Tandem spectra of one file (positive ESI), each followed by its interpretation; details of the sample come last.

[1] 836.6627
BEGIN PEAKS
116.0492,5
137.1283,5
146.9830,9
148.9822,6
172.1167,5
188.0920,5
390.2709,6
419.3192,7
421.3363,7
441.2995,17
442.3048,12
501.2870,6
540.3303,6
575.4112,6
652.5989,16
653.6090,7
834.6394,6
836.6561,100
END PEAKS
A weak lead: HexCer 41:1;O3, C47H91NO9, [M+Na]+. This ion alone may not settle the call. (p = 0.67). Elutes at 13.6 min.
Assigned peaks: 116.0492 C8H6N+; 188.0920 C8H14NO4+; 653.6090 C41H81O5+ loss of C6H10NNaO4; 836.6561 C47H91NNaO9+ precursor

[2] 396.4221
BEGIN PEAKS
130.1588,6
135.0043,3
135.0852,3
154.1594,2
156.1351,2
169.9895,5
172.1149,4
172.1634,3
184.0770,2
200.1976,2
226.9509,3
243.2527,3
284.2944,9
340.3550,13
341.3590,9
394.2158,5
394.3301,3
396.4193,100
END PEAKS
Tentative composition C26H54NO+. Elutes at 13.5 min.

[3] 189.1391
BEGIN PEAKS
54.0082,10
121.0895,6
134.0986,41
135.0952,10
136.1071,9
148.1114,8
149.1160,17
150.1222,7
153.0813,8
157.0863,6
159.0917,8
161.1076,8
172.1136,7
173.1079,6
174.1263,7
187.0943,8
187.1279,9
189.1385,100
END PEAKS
Tentative composition C12H17N2+. Elutes at 13.7 min.

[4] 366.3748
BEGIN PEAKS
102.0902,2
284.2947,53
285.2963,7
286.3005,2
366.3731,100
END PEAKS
Ion C24H48NO+, likely [M+H]+ of C24H47NO; structure open. A better scan would help confirm this. (p = 0.73). Elutes at 13.7 min.
Assigned peaks: 284.2947 C18H38NO+ loss of C6H10; 366.3731 C24H48NO+ precursor

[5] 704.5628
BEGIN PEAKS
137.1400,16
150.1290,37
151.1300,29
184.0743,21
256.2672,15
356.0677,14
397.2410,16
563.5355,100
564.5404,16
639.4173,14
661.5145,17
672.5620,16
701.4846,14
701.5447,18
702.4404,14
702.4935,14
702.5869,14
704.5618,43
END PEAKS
Tentative composition C39H79NO7P+. Elutes at 13.8 min.

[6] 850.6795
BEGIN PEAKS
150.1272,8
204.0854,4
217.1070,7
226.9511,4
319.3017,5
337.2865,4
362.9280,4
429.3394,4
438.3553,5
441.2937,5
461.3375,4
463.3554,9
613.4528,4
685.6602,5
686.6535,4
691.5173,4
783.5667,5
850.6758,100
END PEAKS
A weak lead: HexCer 42:1;O3, C48H93NO9, [M+Na]+. This ion alone may not settle the call. (p = 0.67). Elutes at 13.6 min.
Assigned peaks: 150.1272 C10H16N+; 217.1070 C10H17O5+; 319.3017 C22H39O+; 691.5173 C39H72NaO8+ loss of C9H21NO; 850.6758 C48H93NNaO9+ precursor

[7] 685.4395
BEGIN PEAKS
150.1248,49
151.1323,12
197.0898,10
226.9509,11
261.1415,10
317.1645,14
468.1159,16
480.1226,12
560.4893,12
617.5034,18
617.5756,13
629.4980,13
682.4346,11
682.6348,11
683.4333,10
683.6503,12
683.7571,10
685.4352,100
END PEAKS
Composition C42H63NaO4P+; not identified further. This ion alone may not settle the call. Much of the strong signal is not assigned to this ion. Elutes at 13.5 min.

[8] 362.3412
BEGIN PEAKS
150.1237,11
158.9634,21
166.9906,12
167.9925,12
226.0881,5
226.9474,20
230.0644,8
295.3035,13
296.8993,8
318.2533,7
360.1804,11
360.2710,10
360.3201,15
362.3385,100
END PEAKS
Composition C22H45NNaO+; not identified further. This ion alone may not settle the call. Elutes at 13.6 min.

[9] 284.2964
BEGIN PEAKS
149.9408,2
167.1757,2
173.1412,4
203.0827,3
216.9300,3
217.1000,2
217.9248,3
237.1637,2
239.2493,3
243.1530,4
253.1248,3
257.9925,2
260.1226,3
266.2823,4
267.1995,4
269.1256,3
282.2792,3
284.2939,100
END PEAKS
Tentative composition C18H38NO+. Elutes at 13.3 min.

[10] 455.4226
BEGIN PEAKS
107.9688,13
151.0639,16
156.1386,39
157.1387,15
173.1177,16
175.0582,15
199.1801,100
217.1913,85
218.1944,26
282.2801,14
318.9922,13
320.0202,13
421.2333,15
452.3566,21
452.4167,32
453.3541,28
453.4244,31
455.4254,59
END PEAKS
Tentative formulas, best first: C27H55N2O3+ 0.24. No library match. Elutes at 13.8 min.

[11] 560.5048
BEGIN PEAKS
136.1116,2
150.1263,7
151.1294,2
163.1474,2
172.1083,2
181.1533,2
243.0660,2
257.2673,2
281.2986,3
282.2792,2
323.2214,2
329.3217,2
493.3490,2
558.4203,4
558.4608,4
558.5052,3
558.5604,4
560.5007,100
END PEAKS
Composition C34H67NNaO3+; not identified further. This ion alone may not settle the call. Elutes at 13.4 min.

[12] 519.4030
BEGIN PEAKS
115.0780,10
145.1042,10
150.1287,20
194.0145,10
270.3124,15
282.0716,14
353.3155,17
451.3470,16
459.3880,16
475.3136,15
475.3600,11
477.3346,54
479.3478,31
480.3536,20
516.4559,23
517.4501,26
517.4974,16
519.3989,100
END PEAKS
Low-mass fragments fit 150.1287 C10H16N+. No confident formula. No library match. Elutes at 13.6 min.

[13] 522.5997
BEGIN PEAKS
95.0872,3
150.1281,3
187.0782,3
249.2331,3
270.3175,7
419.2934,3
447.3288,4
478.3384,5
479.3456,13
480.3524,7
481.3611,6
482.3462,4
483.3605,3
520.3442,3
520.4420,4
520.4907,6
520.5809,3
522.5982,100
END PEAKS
Tentative composition C36H76N+. Elutes at 13.5 min.

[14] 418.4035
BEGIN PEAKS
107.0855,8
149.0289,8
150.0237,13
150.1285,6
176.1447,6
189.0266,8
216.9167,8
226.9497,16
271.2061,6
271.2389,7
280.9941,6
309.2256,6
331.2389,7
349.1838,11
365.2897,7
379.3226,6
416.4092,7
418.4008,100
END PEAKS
Tentative composition C26H53NNaO+. This ion alone may not settle the call. Elutes at 13.5 min.

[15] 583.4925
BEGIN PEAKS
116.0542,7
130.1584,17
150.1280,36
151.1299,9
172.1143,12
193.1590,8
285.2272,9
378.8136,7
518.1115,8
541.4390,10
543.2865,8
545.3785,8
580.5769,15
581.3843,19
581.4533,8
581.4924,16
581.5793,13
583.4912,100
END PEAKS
Precursor loses C3H6 to 541.4390. Low-mass fragments fit 150.1280 C10H16N+, 130.1584 C8H20N+. No confident formula. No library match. Elutes at 13.8 min.

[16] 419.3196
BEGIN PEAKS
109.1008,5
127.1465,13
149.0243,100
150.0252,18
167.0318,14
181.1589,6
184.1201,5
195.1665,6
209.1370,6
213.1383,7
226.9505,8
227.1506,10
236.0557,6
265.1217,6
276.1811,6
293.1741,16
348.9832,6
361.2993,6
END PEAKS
Ion C26H43O4+, likely [M+H]+ of C26H42O4; structure open. Class: Benzene and substituted derivatives. A better scan would help confirm this. (p = 0.86). Elutes at 13.6 min.
Possible structures for C26H42O4 [M+H]+ (probability): 5% Diisononyl phthalate, CC(C)CCCCCCOC(=O)c1ccccc1C(=O)OCCCCCCC(C)C; 4% Octyl decyl phthalate, CCCCCCCCCCOC(=O)c1ccccc1C(=O)OCCCCCCCC; 3% Dinonyl phthalate, CCCCCCCCCOC(=O)c1ccccc1C(=O)OCCCCCCCCC; 88% something else
Assigned peaks: 109.1008 C8H13+; 127.1465 C9H19+; 149.0243 C8H5O3+; 167.0318 C8H7O4+; 181.1589 C12H21O+; 293.1741 C17H25O4+ loss of C9H18

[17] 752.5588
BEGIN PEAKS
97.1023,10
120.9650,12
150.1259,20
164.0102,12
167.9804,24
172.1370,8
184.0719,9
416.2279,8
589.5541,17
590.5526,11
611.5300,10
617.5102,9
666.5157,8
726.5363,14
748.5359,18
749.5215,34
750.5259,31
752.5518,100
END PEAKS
Tentative composition C41H80NNaO7P+. Class: Glycerophospholipids. This ion alone may not settle the call. (p = 0.88). Elutes at 13.4 min.
Assigned peaks: 97.1023 C7H13+; 167.9804 C4H4NNaO3P+; 752.5518 C41H80NNaO7P+ precursor

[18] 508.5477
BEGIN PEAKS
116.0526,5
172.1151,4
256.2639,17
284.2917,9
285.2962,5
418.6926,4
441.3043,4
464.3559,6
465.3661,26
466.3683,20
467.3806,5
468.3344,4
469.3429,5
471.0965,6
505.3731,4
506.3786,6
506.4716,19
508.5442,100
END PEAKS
Tentative composition C34H70NO+. A better scan would help confirm this. Elutes at 13.9 min.

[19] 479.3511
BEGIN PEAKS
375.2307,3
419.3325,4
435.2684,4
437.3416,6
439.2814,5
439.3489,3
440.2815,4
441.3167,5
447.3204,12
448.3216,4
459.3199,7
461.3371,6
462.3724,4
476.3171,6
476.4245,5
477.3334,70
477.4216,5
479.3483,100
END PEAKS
Tentative composition C30H48NaO3+. Elutes at 13.4 min.

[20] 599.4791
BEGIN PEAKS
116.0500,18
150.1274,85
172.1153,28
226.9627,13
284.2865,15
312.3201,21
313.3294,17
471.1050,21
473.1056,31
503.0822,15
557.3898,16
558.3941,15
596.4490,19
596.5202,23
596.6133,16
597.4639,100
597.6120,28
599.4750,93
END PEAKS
No confident formula. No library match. Elutes at 13.8 min.

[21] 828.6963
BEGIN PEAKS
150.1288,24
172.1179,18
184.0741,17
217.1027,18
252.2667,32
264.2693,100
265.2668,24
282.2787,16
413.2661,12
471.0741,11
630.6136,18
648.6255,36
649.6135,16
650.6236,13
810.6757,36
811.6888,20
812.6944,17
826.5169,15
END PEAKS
Ion C48H94NO9+, likely [M+H]+ of C48H93NO9; structure open. (p = 0.91). Elutes at 13.8 min.
Assigned peaks: 150.1288 C10H16N+; 184.0741 C12H10NO+; 217.1027 C17H13+; 252.2667 C17H34N+; 264.2693 C18H34N+; 282.2787 C18H36NO+; 413.2661 C26H37O4+; 630.6136 C42H80NO2+ loss of C6H14O7; 648.6255 C42H82NO3+ loss of C6H12O6; 649.6135 C42H81O4+ loss of C6H13NO5; 650.6236 C45H80NO+ loss of C3H14O8; 810.6757 C48H92NO8+ loss of H2O

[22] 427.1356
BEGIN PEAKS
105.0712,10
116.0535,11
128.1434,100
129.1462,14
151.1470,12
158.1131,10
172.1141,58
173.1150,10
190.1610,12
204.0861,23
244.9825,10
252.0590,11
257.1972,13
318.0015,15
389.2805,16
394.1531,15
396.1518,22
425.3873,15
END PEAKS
Low-mass fragments fit 128.1434 C8H18N+. No confident formula. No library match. Elutes at 13.4 min.

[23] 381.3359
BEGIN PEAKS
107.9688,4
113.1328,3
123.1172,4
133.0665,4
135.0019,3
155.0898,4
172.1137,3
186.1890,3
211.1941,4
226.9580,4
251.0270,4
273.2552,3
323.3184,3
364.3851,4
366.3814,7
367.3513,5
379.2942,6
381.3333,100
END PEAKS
Low-mass fragments fit 123.1172 C9H15+, 113.1328 C8H17+. No confident formula. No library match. Elutes at 13.5 min.

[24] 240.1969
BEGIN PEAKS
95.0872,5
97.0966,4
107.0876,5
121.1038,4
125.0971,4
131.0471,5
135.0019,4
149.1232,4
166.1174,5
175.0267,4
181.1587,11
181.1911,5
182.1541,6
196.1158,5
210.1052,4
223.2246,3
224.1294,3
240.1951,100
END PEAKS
Tentative composition C14H26NO2+. Elutes at 13.9 min.

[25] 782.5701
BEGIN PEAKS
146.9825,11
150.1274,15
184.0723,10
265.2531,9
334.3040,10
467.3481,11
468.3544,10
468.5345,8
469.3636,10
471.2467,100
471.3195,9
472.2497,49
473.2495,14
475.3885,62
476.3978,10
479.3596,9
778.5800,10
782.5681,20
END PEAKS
A weak lead: PC 36:4, C44H80NO8P, [M+H]+. A better scan would help confirm this. (p = 0.63). Elutes at 13.3 min.
Assigned peaks: 146.9825 C4H4O4P+; 150.1274 C10H16N+; 184.0723 C5H15NO4P+; 265.2531 C18H33O+; 467.3481 C24H52O6P+; 471.2467 C24H40O7P+; 471.3195 C26H48O5P+; 475.3885 C27H56O4P+; 782.5681 C44H81NO8P+ precursor

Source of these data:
Sample origin: Fusobacterium nucleatum
MS platform: maXis
Preparation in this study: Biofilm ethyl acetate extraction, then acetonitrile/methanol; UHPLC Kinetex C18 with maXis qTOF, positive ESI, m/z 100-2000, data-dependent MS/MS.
Material: biofilm extract
Data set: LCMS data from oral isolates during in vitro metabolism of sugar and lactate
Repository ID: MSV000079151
